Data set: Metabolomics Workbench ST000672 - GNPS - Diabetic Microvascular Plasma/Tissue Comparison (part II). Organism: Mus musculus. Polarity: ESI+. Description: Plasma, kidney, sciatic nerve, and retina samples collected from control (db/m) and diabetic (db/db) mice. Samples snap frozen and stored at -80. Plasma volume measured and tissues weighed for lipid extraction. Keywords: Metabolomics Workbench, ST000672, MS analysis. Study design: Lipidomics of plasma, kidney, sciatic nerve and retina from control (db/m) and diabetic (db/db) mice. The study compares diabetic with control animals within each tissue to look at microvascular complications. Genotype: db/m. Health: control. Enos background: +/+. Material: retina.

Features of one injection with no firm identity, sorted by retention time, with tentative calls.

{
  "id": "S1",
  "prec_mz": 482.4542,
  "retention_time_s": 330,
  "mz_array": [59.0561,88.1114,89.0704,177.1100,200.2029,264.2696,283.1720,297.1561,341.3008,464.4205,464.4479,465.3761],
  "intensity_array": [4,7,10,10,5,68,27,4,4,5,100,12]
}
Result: Tentative composition C30H60NO3+. A better scan would help confirm this.
Annotated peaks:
m/z 88.1114 C5H14N+
m/z 264.2696 C18H34N+
m/z 464.4479 C30H58NO2+ (loss of H2O)

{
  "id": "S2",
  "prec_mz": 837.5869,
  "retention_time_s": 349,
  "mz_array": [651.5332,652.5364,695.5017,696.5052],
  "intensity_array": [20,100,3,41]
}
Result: Tentative composition C46H86KO10+. Another ion of the same compound would help confirm this.
Annotated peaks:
m/z 652.5364 C45H73K+•

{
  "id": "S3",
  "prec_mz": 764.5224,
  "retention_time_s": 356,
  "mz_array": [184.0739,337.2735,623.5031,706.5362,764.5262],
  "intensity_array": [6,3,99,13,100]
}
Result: Ion formula C43H75NO8P+; adduct and structure open.

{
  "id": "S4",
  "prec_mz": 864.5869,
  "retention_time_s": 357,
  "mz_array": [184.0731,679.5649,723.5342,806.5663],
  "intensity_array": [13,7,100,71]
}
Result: Tentative composition C47H88KNO8P+. Another ion of the same compound would help confirm this.

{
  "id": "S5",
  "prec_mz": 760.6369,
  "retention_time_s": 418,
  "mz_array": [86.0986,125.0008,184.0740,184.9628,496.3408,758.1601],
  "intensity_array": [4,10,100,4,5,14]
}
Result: Likely formula C42H83N2O6P ([M+NH4]+, ion C42H87N3O6P+).
Annotated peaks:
m/z 125.0008 C2H6O4P+
m/z 184.0740 C5H15NO4P+

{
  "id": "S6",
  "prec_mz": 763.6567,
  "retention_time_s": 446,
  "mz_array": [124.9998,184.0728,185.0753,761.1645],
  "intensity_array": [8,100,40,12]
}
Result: Tentatively the lipid SM 38:0;O2 (C43H89N2O6P, [M+H]+). The selected precursor is its M+2 isotope peak.

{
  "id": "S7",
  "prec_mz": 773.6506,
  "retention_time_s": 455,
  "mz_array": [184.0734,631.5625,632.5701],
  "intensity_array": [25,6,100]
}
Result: Ion formula C44H90N2O6P+; adduct and structure open.

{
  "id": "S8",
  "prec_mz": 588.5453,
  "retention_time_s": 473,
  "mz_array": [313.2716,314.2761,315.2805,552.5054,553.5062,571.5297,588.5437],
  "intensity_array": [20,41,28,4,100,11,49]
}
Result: Ion formula C35H72NO5+; adduct and structure open. The selected precursor is its M+2 isotope peak.

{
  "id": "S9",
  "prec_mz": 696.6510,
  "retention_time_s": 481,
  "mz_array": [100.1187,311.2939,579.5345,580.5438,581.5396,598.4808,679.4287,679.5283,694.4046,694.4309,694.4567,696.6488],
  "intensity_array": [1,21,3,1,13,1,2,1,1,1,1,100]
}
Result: Tentatively 2-hydroxyethyl-methyl-bis(2-octadecanoyloxyethyl)azanium, CCCCCCCCCCCCCCCCCC(=O)OCC[N+](C)(CCO)CCOC(=O)CCCCCCCCCCCCCCCCC or a related isomer (C43H86NO5, [M]+).
Annotated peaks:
m/z 311.2939 C20H39O2+
m/z 579.5345 C37H71O4+
m/z 696.6488 C43H86NO5+ (precursor)
Chance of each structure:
2-hydroxyethyl-methyl-bis(2-octadecanoyloxyethyl)azanium, CCCCCCCCCCCCCCCCCC(=O)OCC[N+](C)(CCO)CCOC(=O)CCCCCCCCCCCCCCCCC as [M]+ (0.41)
CCCCCCCCCCCCCCCCCC(=O)OCCN(CCCO)CCOC(=O)CCCCCCCCCCCCCCCCC as [M+H]+ (0.07)
other (0.52)

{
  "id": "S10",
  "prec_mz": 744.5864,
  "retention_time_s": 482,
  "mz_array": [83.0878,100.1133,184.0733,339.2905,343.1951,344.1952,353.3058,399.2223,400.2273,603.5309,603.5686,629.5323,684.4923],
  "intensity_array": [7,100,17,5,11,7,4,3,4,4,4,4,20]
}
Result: Ion formula C42H83NO7P+; adduct and structure open. A better scan would help confirm this.

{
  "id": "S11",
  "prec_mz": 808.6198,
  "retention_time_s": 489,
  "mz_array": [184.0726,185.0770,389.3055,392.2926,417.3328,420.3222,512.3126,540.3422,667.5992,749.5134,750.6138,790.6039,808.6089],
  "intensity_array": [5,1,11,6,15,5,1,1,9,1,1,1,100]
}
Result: Ion formula C47H87NO7P+; adduct and structure open.
Annotated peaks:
m/z 184.0726 C5H15NO4P+
m/z 389.3055 C25H41O3+
m/z 392.2926 C20H43NO4P+
m/z 420.3222 C22H47NO4P+
m/z 512.3126 C27H47NO6P+
m/z 750.6138 C45H85NO5P+ (loss of C2H2O2)

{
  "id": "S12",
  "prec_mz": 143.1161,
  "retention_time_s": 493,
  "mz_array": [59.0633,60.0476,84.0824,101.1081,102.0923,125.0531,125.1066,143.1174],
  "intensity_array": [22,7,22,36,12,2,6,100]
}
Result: Losses from the precursor: H2O to 125.1066. By mass alone: 101.1081 C5H13N2+.

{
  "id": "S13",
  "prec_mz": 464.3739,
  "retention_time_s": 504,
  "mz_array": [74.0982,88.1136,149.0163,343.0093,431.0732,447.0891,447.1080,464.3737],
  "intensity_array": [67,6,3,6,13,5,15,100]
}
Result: Tentative composition C28H50NO4+. A better scan would help confirm this.

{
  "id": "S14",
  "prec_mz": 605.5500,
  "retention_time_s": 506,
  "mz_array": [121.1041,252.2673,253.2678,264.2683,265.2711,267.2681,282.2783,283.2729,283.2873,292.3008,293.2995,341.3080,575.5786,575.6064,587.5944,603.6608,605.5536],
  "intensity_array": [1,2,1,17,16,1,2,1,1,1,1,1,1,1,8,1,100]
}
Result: Tentative composition C39H73O4+. Another ion of the same compound would help confirm this.

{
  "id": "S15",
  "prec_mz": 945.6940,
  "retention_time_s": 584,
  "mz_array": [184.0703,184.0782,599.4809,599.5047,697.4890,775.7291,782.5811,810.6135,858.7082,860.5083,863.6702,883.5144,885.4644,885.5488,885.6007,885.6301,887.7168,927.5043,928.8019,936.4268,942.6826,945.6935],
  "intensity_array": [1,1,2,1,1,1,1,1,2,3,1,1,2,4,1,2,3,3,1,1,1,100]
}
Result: Ion formula C61H94NaO6+; adduct and structure open. Another ion of the same compound would help confirm this.
